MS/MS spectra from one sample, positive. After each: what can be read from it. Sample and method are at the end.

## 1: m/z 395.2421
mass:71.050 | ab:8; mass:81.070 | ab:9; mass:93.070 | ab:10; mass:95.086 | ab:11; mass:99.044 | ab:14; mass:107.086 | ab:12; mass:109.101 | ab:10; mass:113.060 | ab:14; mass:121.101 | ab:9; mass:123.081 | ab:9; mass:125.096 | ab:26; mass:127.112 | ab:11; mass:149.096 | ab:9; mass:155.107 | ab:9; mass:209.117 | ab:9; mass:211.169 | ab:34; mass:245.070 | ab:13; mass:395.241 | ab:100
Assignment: Small ions: 109.101 C8H13+, 107.086 C8H11+, 95.086 C7H11+, 93.070 C7H9+, 81.070 C6H9+, 71.050 C4H7O+. Tentative formulas, best first: C22H35O6+ (score 0.50, explains 95%). RT 210 s.

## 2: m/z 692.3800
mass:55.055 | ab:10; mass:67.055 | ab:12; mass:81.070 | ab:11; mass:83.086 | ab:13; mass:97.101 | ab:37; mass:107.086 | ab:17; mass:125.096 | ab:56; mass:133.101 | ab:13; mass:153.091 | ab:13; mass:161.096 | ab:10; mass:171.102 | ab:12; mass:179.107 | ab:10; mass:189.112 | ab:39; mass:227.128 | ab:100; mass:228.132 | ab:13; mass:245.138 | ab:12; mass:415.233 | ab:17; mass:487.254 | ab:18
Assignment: Small ions: 171.102 C9H15O3+, 133.101 C10H13+, 107.086 C8H11+, 97.101 C7H13+, 83.086 C6H11+, 81.070 C6H9+, 67.055 C5H7+, 55.055 C4H7+. Tentative formulas, best first: C40H54NO9+ (score 0.10, explains 96%). RT 210 s.

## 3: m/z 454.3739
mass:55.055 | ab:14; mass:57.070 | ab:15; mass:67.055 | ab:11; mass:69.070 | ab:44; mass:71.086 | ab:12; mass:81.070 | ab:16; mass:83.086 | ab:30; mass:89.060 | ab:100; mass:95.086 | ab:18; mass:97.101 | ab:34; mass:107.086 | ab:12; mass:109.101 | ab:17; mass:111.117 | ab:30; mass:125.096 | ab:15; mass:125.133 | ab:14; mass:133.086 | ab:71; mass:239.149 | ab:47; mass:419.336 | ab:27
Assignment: Ion C23H52NO7+, likely [M+NH4]+ of C23H48O7; structure open. RT 211 s.
Peak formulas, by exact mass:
- 419.336: C23H47O6+ loss of H2O + NH3
- 239.149: C10H23O6+
- 133.086: C6H13O3+
- 125.133: C9H17+
- 111.117: C8H15+
- 109.101: C8H13+
- 107.086: C8H11+
- 97.101: C7H13+
- 95.086: C7H11+
- 89.060: C4H9O2+
- 83.086: C6H11+
- 81.070: C6H9+
- 71.086: C5H11+
- 69.070: C5H9+
- 67.055: C5H7+
- 57.070: C4H9+
- 55.055: C4H7+

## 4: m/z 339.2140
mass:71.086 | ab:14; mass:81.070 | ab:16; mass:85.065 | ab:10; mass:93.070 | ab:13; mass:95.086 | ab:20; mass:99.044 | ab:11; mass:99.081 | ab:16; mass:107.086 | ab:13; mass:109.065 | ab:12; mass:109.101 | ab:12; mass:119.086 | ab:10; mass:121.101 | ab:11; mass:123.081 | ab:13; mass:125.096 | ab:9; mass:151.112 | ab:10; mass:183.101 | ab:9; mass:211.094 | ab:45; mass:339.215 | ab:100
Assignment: Ion C19H31O5+, likely [M+H]+ of C19H30O5; structure open. A better scan would help confirm this. RT 211 s.
Candidates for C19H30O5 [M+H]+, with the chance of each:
- idebenone, COC1=C(OC)C(=O)C(CCCCCCCCCCO)=C(C)C1=O: 22%
- something else: 78%
Peak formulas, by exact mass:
- 339.215: precursor
- 183.101: C10H15O3+
- 151.112: C10H15O+
- 119.086: C9H11+
- 109.101: C8H13+
- 109.065: C7H9O+
- 107.086: C8H11+
- 99.081: C6H11O+
- 99.044: C5H7O2+
- 95.086: C7H11+
- 93.070: C7H9+
- 85.065: C5H9O+
- 81.070: C6H9+
- 71.086: C5H11+

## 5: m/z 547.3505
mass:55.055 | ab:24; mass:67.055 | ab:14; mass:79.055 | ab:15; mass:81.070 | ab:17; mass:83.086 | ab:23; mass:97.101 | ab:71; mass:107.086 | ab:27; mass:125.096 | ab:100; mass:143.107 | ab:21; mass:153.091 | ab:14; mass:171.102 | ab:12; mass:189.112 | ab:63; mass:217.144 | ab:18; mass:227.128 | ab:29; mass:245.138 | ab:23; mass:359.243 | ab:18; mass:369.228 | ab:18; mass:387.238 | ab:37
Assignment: Tentative composition C28H51O10+. This ion alone may not settle the call. RT 211 s.
Peak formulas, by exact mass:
- 387.238: C20H35O7+
- 369.228: C20H33O6+
- 359.243: C19H35O6+
- 245.138: C12H21O5+
- 227.128: C12H19O4+
- 217.144: C11H21O4+
- 189.112: C9H17O4+
- 171.102: C9H15O3+
- 153.091: C9H13O2+
- 143.107: C8H15O2+
- 107.086: C8H11+
- 97.101: C7H13+
- 83.086: C6H11+
- 81.070: C6H9+
- 79.055: C6H7+
- 67.055: C5H7+
- 55.055: C4H7+

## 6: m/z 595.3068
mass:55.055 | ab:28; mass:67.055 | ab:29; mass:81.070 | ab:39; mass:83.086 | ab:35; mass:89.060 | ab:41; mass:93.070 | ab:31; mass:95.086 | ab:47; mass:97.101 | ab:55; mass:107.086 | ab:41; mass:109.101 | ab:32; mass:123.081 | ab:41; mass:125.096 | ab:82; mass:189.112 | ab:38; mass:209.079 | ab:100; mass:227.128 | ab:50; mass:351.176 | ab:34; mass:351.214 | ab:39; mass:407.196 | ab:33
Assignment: Small ions: 109.101 C8H13+, 107.086 C8H11+, 97.101 C7H13+, 95.086 C7H11+, 93.070 C7H9+, 89.060 C4H9O2+, 83.086 C6H11+, 81.070 C6H9+, 67.055 C5H7+, 55.055 C4H7+. Often a marker: 89.060 (polyethylene glycol unit); isomers are possible. RT 211 s.

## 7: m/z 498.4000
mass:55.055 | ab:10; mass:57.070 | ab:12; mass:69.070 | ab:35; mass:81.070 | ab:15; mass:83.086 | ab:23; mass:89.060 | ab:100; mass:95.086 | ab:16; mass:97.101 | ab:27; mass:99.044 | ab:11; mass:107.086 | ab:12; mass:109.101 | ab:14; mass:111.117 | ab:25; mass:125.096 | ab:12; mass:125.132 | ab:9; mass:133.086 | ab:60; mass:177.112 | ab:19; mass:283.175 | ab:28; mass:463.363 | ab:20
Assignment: [M+NH4]+ of C25H52O8; a weak lead is CCCCCCCCCCCOCCOCCOCCOCCOCCOCCOCCO or something close to it. RT 212 s.
Candidates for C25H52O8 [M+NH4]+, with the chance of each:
- CCCCCCCCCCCC(O)COCCOCCOCCOCCOCCOCCO (in silico): 10%
- CCCCCCCCCCCOCCOCCOCCOCCOCCOCCOCCO: 4%
- something else: 86%
Peak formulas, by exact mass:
- 463.363: C25H51O7+ loss of H2O + NH3
- 283.175: C12H27O7+
- 177.112: C8H17O4+
- 133.086: C6H13O3+
- 125.132: C9H17+
- 111.117: C8H15+
- 109.101: C8H13+
- 107.086: C8H11+
- 99.044: C5H7O2+
- 97.101: C7H13+
- 95.086: C7H11+
- 89.060: C4H9O2+
- 83.086: C6H11+
- 81.070: C6H9+
- 69.070: C5H9+
- 57.070: C4H9+
- 55.055: C4H7+

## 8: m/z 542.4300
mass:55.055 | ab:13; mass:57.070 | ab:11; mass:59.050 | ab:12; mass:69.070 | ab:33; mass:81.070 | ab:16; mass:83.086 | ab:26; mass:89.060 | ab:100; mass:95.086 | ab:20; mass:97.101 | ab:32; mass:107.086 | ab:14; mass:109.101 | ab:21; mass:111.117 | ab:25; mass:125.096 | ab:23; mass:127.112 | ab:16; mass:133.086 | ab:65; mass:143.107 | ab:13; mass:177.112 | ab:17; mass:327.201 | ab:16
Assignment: [M+NH4]+ of C27H56O9; a weak lead is CCCCCCCCCCCOCCOCCOCCOCCOCCOCCOCCOCCO or something close to it. Class: Organooxygen compounds. RT 212 s.
Candidates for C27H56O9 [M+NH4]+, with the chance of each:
- CCCCCCCCCCCOCCOCCOCCOCCOCCOCCOCCOCCO: 27%
- something else: 73%
Peak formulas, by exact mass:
- 327.201: C14H31O8+
- 177.112: C8H17O4+
- 143.107: C8H15O2+
- 133.086: C6H13O3+
- 127.112: C8H15O+
- 111.117: C8H15+
- 109.101: C8H13+
- 107.086: C8H11+
- 97.101: C7H13+
- 95.086: C7H11+
- 89.060: C4H9O2+
- 83.086: C6H11+
- 81.070: C6H9+
- 69.070: C5H9+
- 59.050: C3H7O+
- 57.070: C4H9+
- 55.055: C4H7+

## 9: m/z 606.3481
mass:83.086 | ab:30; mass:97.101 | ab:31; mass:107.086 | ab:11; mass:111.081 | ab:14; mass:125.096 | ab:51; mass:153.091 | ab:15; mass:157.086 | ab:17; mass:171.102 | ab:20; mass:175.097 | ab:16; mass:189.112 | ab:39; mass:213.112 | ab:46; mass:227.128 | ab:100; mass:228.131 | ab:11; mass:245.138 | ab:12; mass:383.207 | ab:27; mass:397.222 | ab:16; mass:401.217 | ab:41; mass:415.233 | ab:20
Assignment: Tentative composition C29H52NO12+. RT 212 s.
Peak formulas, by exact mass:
- 415.233: C21H35O8+
- 401.217: C20H33O8+
- 397.222: C21H33O7+
- 383.207: C20H31O7+
- 245.138: C12H21O5+
- 227.128: C12H19O4+
- 213.112: C11H17O4+
- 189.112: C9H17O4+
- 175.097: C8H15O4+
- 171.102: C9H15O3+
- 157.086: C8H13O3+
- 153.091: C9H13O2+
- 111.081: C7H11O+
- 107.086: C8H11+
- 97.101: C7H13+
- 83.086: C6H11+

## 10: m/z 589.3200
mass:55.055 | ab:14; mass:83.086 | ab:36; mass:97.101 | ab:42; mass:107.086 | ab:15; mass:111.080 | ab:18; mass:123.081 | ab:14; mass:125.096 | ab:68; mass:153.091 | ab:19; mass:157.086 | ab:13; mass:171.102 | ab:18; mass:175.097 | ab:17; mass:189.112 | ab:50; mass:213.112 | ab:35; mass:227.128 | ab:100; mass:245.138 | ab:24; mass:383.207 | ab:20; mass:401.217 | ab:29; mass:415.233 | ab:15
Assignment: Tentative composition C29H49O12+. RT 212 s.
Peak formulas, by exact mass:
- 415.233: C21H35O8+
- 401.217: C20H33O8+
- 383.207: C20H31O7+
- 245.138: C12H21O5+
- 227.128: C12H19O4+
- 213.112: C11H17O4+
- 189.112: C9H17O4+
- 175.097: C8H15O4+
- 171.102: C9H15O3+
- 157.086: C8H13O3+
- 153.091: C9H13O2+
- 111.080: C7H11O+
- 107.086: C8H11+
- 97.101: C7H13+
- 83.086: C6H11+
- 55.055: C4H7+

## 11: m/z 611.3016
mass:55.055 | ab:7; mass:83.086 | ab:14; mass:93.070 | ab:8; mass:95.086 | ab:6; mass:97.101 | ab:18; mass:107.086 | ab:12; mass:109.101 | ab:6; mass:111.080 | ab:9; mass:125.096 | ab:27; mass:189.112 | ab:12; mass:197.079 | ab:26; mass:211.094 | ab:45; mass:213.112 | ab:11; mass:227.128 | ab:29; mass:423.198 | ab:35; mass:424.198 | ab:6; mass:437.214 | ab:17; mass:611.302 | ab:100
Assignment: Tentative composition C29H48NaO12+. RT 212 s.
Peak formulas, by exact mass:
- 611.302: precursor
- 437.214: C21H34NaO8+
- 423.198: C20H32NaO8+
- 227.128: C12H19O4+
- 213.112: C11H17O4+
- 211.094: C9H16NaO4+
- 197.079: C8H14NaO4+
- 189.112: C9H17O4+
- 111.080: C7H11O+
- 109.101: C8H13+
- 107.086: C8H11+
- 97.101: C7H13+
- 95.086: C7H11+
- 93.070: C7H9+
- 83.086: C6H11+
- 55.055: C4H7+

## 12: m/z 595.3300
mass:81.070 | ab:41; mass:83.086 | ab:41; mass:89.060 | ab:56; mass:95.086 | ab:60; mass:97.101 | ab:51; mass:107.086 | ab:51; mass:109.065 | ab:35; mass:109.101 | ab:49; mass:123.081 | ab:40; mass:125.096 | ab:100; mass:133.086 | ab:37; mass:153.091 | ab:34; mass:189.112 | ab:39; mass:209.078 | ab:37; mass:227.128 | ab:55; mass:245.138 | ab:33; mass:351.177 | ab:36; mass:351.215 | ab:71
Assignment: Small ions: 109.101 C8H13+, 107.086 C8H11+, 97.101 C7H13+, 95.086 C7H11+, 89.060 C4H9O2+, 83.086 C6H11+, 81.070 C6H9+. Often a marker: 89.060 (polyethylene glycol unit); isomers are possible. RT 213 s.

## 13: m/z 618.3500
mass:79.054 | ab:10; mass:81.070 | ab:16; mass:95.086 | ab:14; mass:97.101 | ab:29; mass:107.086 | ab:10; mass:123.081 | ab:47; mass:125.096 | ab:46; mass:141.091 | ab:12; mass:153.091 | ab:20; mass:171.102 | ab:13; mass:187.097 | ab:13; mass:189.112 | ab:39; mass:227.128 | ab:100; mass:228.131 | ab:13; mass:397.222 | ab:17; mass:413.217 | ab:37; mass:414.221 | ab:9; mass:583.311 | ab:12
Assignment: Tentative composition C30H52NO12+. This ion alone may not settle the call. RT 213 s.
Peak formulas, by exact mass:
- 583.311: C30H47O11+ loss of H2O + NH3
- 413.217: C21H33O8+
- 397.222: C21H33O7+
- 227.128: C12H19O4+
- 189.112: C9H17O4+
- 187.097: C9H15O4+
- 171.102: C9H15O3+
- 153.091: C9H13O2+
- 141.091: C8H13O2+
- 107.086: C8H11+
- 97.101: C7H13+
- 95.086: C7H11+
- 81.070: C6H9+
- 79.054: C6H7+

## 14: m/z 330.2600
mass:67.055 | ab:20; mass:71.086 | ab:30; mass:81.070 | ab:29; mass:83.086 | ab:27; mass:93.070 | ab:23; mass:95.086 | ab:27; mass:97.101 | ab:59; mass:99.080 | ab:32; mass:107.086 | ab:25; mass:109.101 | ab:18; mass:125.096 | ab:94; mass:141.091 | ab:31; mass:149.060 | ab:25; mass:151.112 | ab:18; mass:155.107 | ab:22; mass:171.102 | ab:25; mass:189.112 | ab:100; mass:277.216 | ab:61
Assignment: Small ions: 109.101 C8H13+, 107.086 C8H11+, 97.101 C7H13+, 95.086 C7H11+, 93.070 C7H9+, 83.086 C6H11+, 81.070 C6H9+, 71.086 C5H11+, 67.055 C5H7+. RT 213 s.

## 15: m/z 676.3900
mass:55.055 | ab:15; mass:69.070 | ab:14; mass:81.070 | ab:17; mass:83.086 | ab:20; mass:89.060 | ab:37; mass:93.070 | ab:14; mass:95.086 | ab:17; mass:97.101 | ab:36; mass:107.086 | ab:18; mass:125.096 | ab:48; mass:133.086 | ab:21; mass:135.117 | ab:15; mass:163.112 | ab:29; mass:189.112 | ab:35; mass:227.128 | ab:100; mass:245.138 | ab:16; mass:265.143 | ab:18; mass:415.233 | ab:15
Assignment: Small ions: 135.117 C10H15+, 107.086 C8H11+, 97.101 C7H13+, 95.086 C7H11+, 93.070 C7H9+, 89.060 C4H9O2+, 83.086 C6H11+, 81.070 C6H9+, 69.070 C5H9+, 55.055 C4H7+. Often a marker: 89.060 (polyethylene glycol unit); isomers are possible. Tentative formulas, best first: C33H58NO13+ (score 0.20, explains 96%). RT 213 s.

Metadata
Organism or sample type: Homo sapiens
MS platform: Q Exactive
Sample: time: day 8; method: C18 reverse phase, positive ESI, Q Exactive; material: arm skin swab; extract: ethanol-water (9:1)
Keywords: SEED, untargeted metabolomics, fecal
MassIVE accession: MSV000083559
